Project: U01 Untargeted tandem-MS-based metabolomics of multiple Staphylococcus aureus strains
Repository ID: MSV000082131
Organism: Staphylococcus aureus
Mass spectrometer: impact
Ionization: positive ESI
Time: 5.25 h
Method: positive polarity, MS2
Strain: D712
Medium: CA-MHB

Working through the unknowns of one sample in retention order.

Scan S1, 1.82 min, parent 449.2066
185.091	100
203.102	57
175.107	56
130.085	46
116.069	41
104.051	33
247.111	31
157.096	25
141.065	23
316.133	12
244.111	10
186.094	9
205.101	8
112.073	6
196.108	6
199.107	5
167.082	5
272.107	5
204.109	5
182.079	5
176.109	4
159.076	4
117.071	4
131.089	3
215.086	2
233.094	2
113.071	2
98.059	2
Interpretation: [M+H]+ of C18H32N4O7S; a weak lead is CSCCC(NC(=O)C(NC(=O)C(N)C(C)O)C(C)O)C(=O)N1CCCC1C(=O)O or something close to it. Class: Carboxylic acids and derivatives.
Peak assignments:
104.051 C4H10NS+
116.069 C5H10NO2+
130.085 C6H12NO2+
141.065 C6H9N2O2+
157.096 C7H13N2O2+
167.082 C8H11N2O2+
175.107 C7H15N2O3+
182.079 C9H12NO3+
185.091 C8H13N2O3+
196.108 C9H14N3O2+
199.107 C9H15N2O3+
203.102 C8H15N2O4+
247.111 C10H19N2O3S+
Candidates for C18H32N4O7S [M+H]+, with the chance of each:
CSCCC(NC(=O)C(NC(=O)C(N)C(C)O)C(C)O)C(=O)N1CCCC1C(=O)O: 0.60
other: 0.40

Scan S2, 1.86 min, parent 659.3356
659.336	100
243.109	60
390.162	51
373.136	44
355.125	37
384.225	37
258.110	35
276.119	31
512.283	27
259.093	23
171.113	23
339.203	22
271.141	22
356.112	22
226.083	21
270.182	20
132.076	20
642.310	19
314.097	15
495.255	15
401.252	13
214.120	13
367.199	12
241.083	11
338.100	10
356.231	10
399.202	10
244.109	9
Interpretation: Ion C27H47N8O11+, likely [M+H]+ of C27H46N8O11; structure open.
Peak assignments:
132.076 C4H10N3O2+
171.113 C8H15N2O2+
356.231 C21H30N3O2+
367.199 C17H27N4O5+
373.136 C14H21N4O8+
642.310 C27H44N7O11+ (loss of NH3)
659.336 C27H47N8O11+ (precursor)
Candidates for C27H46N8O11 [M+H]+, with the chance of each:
CCC(C)C(N)C(=O)NCC(=O)NC(C(=O)NC(CC(N)=O)C(=O)NC(CCC(N)=O)C(=O)NC(CCC(=O)O)C(=O)O)C(C)C (in silico): 0.16
other: 0.84

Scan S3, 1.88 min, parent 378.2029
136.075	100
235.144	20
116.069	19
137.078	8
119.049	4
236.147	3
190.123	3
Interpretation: Likely Tyr-Val-Pro, CC(C)C(NC(=O)C(N)Cc1ccc(O)cc1)C(=O)N1CCCC1C(=O)O or a close isomer (C19H27N3O5, [M+H]+). Class: Carboxylic acids and derivatives.
Peak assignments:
116.069 C5H10NO2+
136.075 C8H10NO+
235.144 C13H19N2O2+
Candidates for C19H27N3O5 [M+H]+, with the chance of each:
Tyr-Val-Pro, CC(C)C(NC(=O)C(N)Cc1ccc(O)cc1)C(=O)N1CCCC1C(=O)O: 0.79
other: 0.21

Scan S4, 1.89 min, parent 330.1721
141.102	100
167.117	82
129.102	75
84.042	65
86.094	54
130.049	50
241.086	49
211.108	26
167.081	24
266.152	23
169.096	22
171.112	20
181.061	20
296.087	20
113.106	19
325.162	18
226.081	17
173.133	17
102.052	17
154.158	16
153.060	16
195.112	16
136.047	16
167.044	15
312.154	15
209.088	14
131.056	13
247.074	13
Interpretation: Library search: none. Formula: undetermined. Fragments with one fitting formula: 173.133 C13H17+, 154.158 C10H20N+, 129.102 C6H13N2O+, 113.106 C6H13N2+.

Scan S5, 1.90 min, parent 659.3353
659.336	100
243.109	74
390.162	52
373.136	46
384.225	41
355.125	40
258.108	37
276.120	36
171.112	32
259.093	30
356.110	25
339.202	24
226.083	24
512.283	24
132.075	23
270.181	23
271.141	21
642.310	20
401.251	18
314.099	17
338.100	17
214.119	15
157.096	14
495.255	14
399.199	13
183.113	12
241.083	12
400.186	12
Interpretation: Ion C27H47N8O11+, likely [M+H]+ of C27H46N8O11; structure open.
Peak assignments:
132.075 C4H10N3O2+
157.096 C7H13N2O2+
171.112 C8H15N2O2+
183.113 C9H15N2O2+
373.136 C14H21N4O8+
642.310 C27H44N7O11+ (loss of NH3)
659.336 C27H47N8O11+ (precursor)
Candidates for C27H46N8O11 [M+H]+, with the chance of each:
CCC(C)C(N)C(=O)NCC(=O)NC(C(=O)NC(CC(N)=O)C(=O)NC(CCC(N)=O)C(=O)NC(CCC(=O)O)C(=O)O)C(C)C (in silico): 0.16
other: 0.84

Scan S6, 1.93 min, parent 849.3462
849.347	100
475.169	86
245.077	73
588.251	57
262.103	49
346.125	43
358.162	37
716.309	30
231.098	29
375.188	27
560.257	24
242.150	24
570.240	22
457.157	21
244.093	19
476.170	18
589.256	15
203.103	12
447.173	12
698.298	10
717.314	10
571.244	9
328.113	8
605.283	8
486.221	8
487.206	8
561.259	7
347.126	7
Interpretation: Tentative composition C33H53N8O18+.
Peak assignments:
242.150 C11H20N3O3+
849.347 C33H53N8O18+ (precursor)

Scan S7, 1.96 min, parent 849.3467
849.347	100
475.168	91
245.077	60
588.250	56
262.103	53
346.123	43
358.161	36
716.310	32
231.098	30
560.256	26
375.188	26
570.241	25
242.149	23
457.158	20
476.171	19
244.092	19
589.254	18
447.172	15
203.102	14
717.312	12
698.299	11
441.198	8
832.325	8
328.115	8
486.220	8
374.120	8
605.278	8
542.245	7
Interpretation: Tentative composition C33H53N8O18+.
Peak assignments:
242.149 C11H20N3O3+
849.347 C33H53N8O18+ (precursor)

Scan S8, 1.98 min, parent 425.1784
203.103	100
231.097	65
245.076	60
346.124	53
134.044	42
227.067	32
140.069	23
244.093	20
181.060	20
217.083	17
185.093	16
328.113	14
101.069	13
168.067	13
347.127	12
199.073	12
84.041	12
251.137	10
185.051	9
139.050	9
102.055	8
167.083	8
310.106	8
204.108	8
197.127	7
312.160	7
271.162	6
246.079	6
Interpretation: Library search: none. Formula: undetermined. Fragments with one fitting formula: 102.055 C4H8NO2+, 101.069 C4H9N2O+.

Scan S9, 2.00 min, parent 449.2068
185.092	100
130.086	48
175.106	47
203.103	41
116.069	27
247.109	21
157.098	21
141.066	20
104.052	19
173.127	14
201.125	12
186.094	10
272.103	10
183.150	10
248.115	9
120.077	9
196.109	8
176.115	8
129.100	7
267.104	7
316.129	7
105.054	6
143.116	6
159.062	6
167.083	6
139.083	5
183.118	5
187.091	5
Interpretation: [M+H]+ of C18H32N4O7S; a weak lead is CSCCC(NC(=O)C(NC(=O)C(N)C(C)O)C(C)O)C(=O)N1CCCC1C(=O)O or something close to it. Class: Carboxylic acids and derivatives.
Peak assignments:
104.052 C4H10NS+
116.069 C5H10NO2+
130.086 C6H12NO2+
141.066 C6H9N2O2+
173.127 C8H17N2O2+
175.106 C7H15N2O3+
183.118 C11H19S+
185.092 C8H13N2O3+
196.109 C6H18N3O2S+
203.103 C8H15N2O4+
247.109 C10H19N2O3S+
267.104 C14H19O3S+
Candidates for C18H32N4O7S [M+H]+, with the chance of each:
CSCCC(NC(=O)C(NC(=O)C(N)C(C)O)C(C)O)C(=O)N1CCCC1C(=O)O: 0.56
other: 0.44

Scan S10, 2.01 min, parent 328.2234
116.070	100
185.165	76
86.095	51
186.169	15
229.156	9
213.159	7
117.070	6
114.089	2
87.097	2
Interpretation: [M+H]+ of C16H29N3O4; a weak lead is Ile-Val-Pro, CCC(C)C(N)C(=O)NC(C(=O)N1CCCC1C(=O)O)C(C)C or something close to it. Class: Carboxylic acids and derivatives.
Peak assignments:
86.095 C5H12N+
116.070 C5H10NO2+
185.165 C10H21N2O+
213.159 C11H21N2O2+
Candidates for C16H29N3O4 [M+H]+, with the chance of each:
Val-Leu-Pro, CC(C)CC(NC(=O)C(N)C(C)C)C(=O)N1CCCC1C(=O)O: 0.29
Val-Ile-Pro, CCC(C)C(NC(=O)C(N)C(C)C)C(=O)N1CCCC1C(=O)O: 0.14
Ile-Val-Pro, CCC(C)C(N)C(=O)NC(C(=O)N1CCCC1C(=O)O)C(C)C: 0.06
Leu-Val-Pro, CC(C)CC(N)C(=O)NC(C(=O)N1CCCC1C(=O)O)C(C)C: 0.05
other: 0.46

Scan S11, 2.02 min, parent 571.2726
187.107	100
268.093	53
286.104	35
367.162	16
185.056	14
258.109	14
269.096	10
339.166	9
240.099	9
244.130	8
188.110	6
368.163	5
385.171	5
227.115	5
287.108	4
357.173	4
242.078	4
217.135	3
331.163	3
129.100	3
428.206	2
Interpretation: Ion C24H39N6O10+, likely [M+H]+ of C24H38N6O10; structure open.
Peak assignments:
187.107 C8H15N2O3+

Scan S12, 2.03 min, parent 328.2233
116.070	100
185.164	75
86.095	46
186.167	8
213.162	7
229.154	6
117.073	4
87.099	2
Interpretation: [M+H]+ of C16H29N3O4; a weak lead is Leu-Val-Pro, CC(C)CC(N)C(=O)NC(C(=O)N1CCCC1C(=O)O)C(C)C or something close to it. Class: Carboxylic acids and derivatives.
Peak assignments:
86.095 C5H12N+
116.070 C5H10NO2+
185.164 C10H21N2O+
229.154 C11H21N2O3+ (loss of C5H9NO)
Candidates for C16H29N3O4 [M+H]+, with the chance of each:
Ile-Val-Pro, CCC(C)C(N)C(=O)NC(C(=O)N1CCCC1C(=O)O)C(C)C: 0.10
Val-Ile-Pro, CCC(C)C(NC(=O)C(N)C(C)C)C(=O)N1CCCC1C(=O)O: 0.08
Leu-Val-Pro, CC(C)CC(N)C(=O)NC(C(=O)N1CCCC1C(=O)O)C(C)C: 0.06
Val-Leu-Pro, CC(C)CC(NC(=O)C(N)C(C)C)C(=O)N1CCCC1C(=O)O: 0.04
other: 0.72

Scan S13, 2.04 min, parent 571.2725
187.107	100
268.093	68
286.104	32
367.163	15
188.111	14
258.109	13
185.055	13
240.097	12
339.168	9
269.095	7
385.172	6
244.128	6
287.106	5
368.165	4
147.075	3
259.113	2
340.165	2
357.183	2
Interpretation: Ion C24H39N6O10+, likely [M+H]+ of C24H38N6O10; structure open.
Peak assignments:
187.107 C8H15N2O3+
240.097 C10H14N3O4+
244.128 C10H18N3O4+

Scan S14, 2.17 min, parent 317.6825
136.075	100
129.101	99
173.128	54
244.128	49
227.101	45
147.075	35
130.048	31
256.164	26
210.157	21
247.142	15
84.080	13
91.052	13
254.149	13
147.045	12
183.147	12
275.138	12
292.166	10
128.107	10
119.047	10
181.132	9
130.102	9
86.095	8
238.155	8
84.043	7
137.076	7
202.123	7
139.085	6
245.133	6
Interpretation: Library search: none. Formula: undetermined. Fragments with one fitting formula: 86.095 C5H12N+, 84.080 C5H10N+.

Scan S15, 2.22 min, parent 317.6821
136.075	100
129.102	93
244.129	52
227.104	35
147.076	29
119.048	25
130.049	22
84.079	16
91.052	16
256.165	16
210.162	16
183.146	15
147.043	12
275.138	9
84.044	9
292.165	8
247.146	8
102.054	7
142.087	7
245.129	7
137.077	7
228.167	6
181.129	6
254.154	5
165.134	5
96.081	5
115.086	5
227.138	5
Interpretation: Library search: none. Formula: undetermined. Fragments with one fitting formula: 102.054 C4H8NO2+, 96.081 C6H10N+.

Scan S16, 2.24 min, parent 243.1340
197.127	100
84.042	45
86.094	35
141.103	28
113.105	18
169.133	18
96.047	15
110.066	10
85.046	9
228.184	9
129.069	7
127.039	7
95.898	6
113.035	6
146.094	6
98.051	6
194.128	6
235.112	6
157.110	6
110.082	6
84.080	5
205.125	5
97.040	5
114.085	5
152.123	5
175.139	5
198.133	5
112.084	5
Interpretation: Ion C11H19N2O4+, likely [M+H]+ of C11H18N2O4; structure open. Class: Carboxylic acids and derivatives.
Peak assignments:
84.080 C5H10N+
97.040 C4H5N2O+
113.035 C4H5N2O2+
127.039 C6H7O3+
129.069 C10H9+
141.103 C7H13N2O+
169.133 C9H17N2O+ (loss of C2H2O3)
197.127 C10H17N2O2+ (loss of CH2O2)
Candidates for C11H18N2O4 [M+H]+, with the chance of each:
Pyroglutamylleucine, CC(C)CC(NC(=O)C1CCC(=O)N1)C(=O)O: 0.20
PyroglutamylIsoleucine, CCC(C)C(NC(=O)C1CCC(=O)N1)C(=O)O: 0.04
other: 0.76

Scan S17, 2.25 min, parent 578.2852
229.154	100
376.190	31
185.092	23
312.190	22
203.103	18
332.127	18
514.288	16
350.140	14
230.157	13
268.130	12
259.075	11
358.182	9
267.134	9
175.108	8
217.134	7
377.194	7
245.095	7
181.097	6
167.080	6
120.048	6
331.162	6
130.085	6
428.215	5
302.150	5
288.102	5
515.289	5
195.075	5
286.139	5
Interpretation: Ion C24H44N5O9S+, likely [M+H]+ of C24H43N5O9S; structure open.
Peak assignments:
120.048 C4H10NOS+
130.085 C6H12NO2+
167.080 C8H11N2O2+
175.108 C7H15N2O3+
181.097 C9H13N2O2+
185.092 C8H13N2O3+
195.075 C9H11N2O3+
203.103 C8H15N2O4+
229.154 C11H21N2O3+
286.139 C12H20N3O5+
312.190 C15H26N3O4+
332.127 C13H22N3O5S+
350.140 C14H24NO9+

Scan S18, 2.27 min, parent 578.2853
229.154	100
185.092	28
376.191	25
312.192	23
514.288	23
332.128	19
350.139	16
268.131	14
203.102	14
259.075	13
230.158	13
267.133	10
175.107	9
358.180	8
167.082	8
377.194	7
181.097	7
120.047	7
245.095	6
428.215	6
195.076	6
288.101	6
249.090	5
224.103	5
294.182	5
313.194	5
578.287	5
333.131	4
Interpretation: Ion C24H44N5O9S+, likely [M+H]+ of C24H43N5O9S; structure open.
Peak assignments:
120.047 C4H10NOS+
167.082 C8H11N2O2+
175.107 C7H15N2O3+
181.097 C9H13N2O2+
185.092 C8H13N2O3+
195.076 C9H11N2O3+
203.102 C8H15N2O4+
229.154 C11H21N2O3+
267.133 C13H19N2O4+
332.128 C13H22N3O5S+
350.139 C13H24N3O6S+
578.287 C24H44N5O9S+ (precursor)

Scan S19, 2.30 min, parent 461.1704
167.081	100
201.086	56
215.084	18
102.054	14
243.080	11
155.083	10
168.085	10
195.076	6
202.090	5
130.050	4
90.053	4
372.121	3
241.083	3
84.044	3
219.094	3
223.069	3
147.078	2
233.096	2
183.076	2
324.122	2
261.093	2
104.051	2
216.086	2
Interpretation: Tentative composition C18H29N4O8S+.
Peak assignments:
102.054 C4H8NO2+
130.050 C5H8NO3+
167.081 C8H11N2O2+
195.076 C9H11N2O3+
201.086 C8H13N2O4+
